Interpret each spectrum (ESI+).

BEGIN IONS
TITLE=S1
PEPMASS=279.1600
95.0856 230 C7H11+
95.9746 107
107.0853 193 C8H11+
109.1012 371 C8H13+
111.0804 157 C7H11O+
121.1007 306 C9H13+
123.1160 147 C9H15+
135.1165 230 C10H15+
137.0961 239 C9H13O+
149.0231 999 C8H5O3+
161.1318 125 C12H17+
163.1109 114 C11H15O+
187.1493 117
213.9420 120
255.0697 98
261.1497 178 C16H21O3+ (loss of H2O)
261.2206 312
END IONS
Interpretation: Ion C16H23O4+, likely [M+H]+ of C16H22O4; structure open. Likely class: Benzene and substituted derivatives. (p = 0.93). Retention time: 27 s.
Ranked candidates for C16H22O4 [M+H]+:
20% Dibutyl phthalate, CCCCOC(=O)c1ccccc1C(=O)OCCCC
11% Diisobutyl phthalate, CC(C)COC(=O)c1ccccc1C(=O)OCC(C)C
6% MEHP, CCCCC(CC)COC(=O)c1ccccc1C(=O)O
4% Octyl hydrogen phthalate, CCCCCCCCOC(=O)c1ccccc1C(=O)O
59% other

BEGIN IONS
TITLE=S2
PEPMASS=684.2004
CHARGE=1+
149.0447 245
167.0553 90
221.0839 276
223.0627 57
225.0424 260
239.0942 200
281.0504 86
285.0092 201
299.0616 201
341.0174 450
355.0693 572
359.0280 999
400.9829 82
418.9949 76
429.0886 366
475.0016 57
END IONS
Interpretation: Reads as siloxane background ion. (p = 0.95). Retention time: 17 s.

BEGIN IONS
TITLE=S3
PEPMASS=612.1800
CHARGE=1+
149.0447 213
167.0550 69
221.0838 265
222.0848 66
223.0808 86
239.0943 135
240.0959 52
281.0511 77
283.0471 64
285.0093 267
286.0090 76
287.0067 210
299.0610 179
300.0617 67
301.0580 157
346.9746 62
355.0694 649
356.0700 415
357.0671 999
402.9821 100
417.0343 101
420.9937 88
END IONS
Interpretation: Reads as siloxane background ion. This scan alone may not settle the call. (p = 0.80). Retention time: 26 s.

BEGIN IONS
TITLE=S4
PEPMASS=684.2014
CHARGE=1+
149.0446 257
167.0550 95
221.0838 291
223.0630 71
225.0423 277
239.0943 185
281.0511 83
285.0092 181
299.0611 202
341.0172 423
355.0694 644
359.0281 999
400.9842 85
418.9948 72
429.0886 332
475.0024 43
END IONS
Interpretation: Reads as siloxane background ion. (p = 0.95). Retention time: 141 s.

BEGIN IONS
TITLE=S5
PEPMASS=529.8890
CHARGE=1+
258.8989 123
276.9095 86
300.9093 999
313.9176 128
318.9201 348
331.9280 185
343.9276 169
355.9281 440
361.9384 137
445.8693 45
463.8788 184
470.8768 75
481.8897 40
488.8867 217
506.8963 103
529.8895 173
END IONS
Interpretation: Reads as inorganic or metal-containing ion. (p = 0.80). Retention time: 139 s.

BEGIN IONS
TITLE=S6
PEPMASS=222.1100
91.0544 26 C7H7+
119.0490 185 C8H7O+
135.0439 27 C8H7O2+ (loss of C4H9NO)
163.0386 59 C9H7O3+ (loss of C3H9N)
163.0753 95 C10H11O2+ (loss of C2H5NO)
178.1224 370 C11H16NO+ (loss of CO2)
204.1369 28
222.1120 999 C12H16NO3+ precursor
END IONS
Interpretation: Ion C12H16NO3+, likely [M+H]+ of C12H15NO3; structure open. (p = 0.87). Retention time: 50 s.

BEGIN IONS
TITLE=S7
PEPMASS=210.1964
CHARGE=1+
96.0808 46 C6H10N+
98.0965 48 C6H12N+
113.1079 68 C6H13N2+ (loss of C6H11N)
138.1276 212 C9H16N+ (loss of C3H8N2)
148.1119 46
150.0914 89
153.1385 999 C9H17N2+ (loss of C3H7N)
164.1074 99
164.9576 146
167.9930 42
192.1015 67
193.1691 88 C12H21N2+ (loss of NH3)
210.1972 225 C12H24N3+ precursor
END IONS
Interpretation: Ion C12H24N3+, likely [M+H]+ of C12H23N3; structure open. (p = 0.83). Retention time: 73 s.

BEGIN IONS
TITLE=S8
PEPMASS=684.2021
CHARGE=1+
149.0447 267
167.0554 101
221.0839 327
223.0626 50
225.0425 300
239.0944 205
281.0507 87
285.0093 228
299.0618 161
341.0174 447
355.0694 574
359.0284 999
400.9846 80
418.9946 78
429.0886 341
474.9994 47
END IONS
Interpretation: Reads as siloxane background ion. (p = 0.95). Retention time: 76 s.

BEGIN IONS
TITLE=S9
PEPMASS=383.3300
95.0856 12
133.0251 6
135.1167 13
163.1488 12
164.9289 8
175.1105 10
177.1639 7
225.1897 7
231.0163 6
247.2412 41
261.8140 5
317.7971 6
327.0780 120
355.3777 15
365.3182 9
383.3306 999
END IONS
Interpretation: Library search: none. Formula: undetermined. Low-mass fragments fit 163.1488 C12H19+, 135.1167 C10H15+, 95.0856 C7H11+. Retention time: 61 s.

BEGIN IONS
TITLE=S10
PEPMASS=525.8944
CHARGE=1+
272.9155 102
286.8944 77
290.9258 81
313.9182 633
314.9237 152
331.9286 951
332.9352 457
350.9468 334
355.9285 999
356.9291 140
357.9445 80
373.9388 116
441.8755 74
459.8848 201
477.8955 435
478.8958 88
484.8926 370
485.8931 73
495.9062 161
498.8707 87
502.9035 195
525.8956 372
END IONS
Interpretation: Reads as inorganic or metal-containing ion. (p = 0.80). Retention time: 133 s.

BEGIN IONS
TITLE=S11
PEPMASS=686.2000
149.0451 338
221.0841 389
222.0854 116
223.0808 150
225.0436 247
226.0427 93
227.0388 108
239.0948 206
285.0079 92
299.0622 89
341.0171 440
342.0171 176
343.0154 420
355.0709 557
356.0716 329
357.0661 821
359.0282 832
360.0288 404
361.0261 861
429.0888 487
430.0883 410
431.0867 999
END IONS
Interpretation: Reads as siloxane background ion. (p = 0.95). Retention time: 41 s.

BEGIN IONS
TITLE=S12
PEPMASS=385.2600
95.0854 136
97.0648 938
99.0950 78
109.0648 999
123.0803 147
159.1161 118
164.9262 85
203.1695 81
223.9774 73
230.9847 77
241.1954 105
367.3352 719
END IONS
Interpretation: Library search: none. Formula: undetermined. Low-mass fragments fit 159.1161 C12H15+, 123.0803 C8H11O+, 109.0648 C7H9O+, 97.0648 C6H9O+, 95.0854 C7H11+. Retention time: 63 s.

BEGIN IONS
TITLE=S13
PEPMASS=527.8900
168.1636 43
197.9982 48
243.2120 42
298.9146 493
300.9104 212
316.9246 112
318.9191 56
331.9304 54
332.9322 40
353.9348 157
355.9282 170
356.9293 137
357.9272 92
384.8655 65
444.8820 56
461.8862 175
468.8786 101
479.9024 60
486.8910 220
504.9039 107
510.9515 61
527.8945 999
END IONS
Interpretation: Reads as inorganic or metal-containing ion. (p = 0.80). Retention time: 51 s.

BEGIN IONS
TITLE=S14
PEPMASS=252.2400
98.0964 45 C6H12N+
138.1275 104 C9H16N+
140.1432 999 C9H18N+
153.1383 452 C9H17N2+ (loss of C6H13N)
155.1541 42 C9H19N2+ (loss of C6H11N)
180.1742 98 C12H22N+ (loss of C3H8N2)
193.0853 47
195.1851 205 C12H23N2+ (loss of C3H7N)
END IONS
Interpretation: Ion C15H30N3+, likely [M+H]+ of C15H29N3; structure open. (p = 0.76). Retention time: 106 s.

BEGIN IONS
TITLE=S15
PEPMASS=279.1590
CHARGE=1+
93.0696 101 C7H9+
95.0854 215 C7H11+
107.0850 159 C8H11+
109.0651 129 C7H9O+
109.1009 331 C8H13+
119.0853 127 C9H11+
121.1012 216 C9H13+
123.1173 131 C9H15+
135.0824 102
135.1170 145 C10H15+
137.0963 140 C9H13O+
149.0230 999 C8H5O3+
172.1826 107
176.9237 131
180.9033 135
195.9300 232
201.0439 141
213.9409 209
215.0430 109
219.0555 212
261.1442 151
261.2188 223
END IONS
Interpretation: Ion C16H23O4+, likely [M+H]+ of C16H22O4; structure open. Likely class: Benzene and substituted derivatives. (p = 0.83). Retention time: 85 s.
Ranked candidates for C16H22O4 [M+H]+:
8% Dibutyl phthalate, CCCCOC(=O)c1ccccc1C(=O)OCCCC
5% Diisobutyl phthalate, CC(C)COC(=O)c1ccccc1C(=O)OCC(C)C
87% other

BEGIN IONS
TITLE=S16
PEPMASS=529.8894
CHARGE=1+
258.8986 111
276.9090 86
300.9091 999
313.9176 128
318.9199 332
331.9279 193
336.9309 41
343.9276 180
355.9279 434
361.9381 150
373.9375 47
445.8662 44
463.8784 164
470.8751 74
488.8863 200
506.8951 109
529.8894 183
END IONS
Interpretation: Reads as inorganic or metal-containing ion. (p = 0.80). Retention time: 78 s.

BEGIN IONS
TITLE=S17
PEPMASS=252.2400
138.1277 93 C9H16N+
140.1434 999 C9H18N+
153.1386 489 C9H17N2+ (loss of C6H13N)
155.1544 62 C9H19N2+ (loss of C6H11N)
180.1746 156 C12H22N+ (loss of C3H8N2)
195.1855 169 C12H23N2+ (loss of C3H7N)
END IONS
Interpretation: Ion C15H30N3+, likely [M+H]+ of C15H29N3; structure open. (p = 0.76). Retention time: 39 s.

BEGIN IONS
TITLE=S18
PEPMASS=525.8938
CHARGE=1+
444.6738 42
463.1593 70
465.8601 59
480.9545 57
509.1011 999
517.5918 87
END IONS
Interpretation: Reads as inorganic or metal-containing ion. This scan alone may not settle the call. (p = 0.78). Retention time: 71 s.

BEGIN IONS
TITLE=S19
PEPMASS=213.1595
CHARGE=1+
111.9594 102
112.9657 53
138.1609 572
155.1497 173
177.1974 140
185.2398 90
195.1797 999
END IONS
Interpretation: Ion formula C11H21N2O2+; adduct and structure open. This scan alone may not settle the call. Much of the strong signal is not assigned to this ion. Retention time: 115 s.

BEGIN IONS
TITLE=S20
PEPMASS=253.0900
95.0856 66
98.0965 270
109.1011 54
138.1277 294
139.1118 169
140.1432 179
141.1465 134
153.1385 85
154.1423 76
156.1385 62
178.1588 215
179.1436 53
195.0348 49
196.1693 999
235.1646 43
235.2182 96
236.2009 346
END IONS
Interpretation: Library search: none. Formula: undetermined. Low-mass fragments fit 139.1118 C9H15O+, 109.1011 C8H13+, 95.0856 C7H11+. Retention time: 23 s.

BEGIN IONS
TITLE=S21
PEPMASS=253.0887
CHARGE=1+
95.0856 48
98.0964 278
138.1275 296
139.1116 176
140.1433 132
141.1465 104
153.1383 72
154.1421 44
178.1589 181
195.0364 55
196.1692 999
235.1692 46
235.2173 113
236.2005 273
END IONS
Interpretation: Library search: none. Formula: undetermined. Low-mass fragments fit 139.1116 C9H15O+. Retention time: 103 s.

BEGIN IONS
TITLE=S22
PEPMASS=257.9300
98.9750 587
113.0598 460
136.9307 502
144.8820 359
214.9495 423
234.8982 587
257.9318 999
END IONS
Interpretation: Reads as inorganic or metal-containing ion. (p = 0.65). Retention time: 36 s.

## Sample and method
Organism or sample type: Homo sapiens
Acquired on: LTQ Orbitrap Velos
Sample: material: primary human airway epithelial cells; method: lipidomics LC-MS/MS positive mode, HSS T3 column, LTQ Orbitrap Velos; time: 0 h; treatment: icMERS-CoV infection
Dataset: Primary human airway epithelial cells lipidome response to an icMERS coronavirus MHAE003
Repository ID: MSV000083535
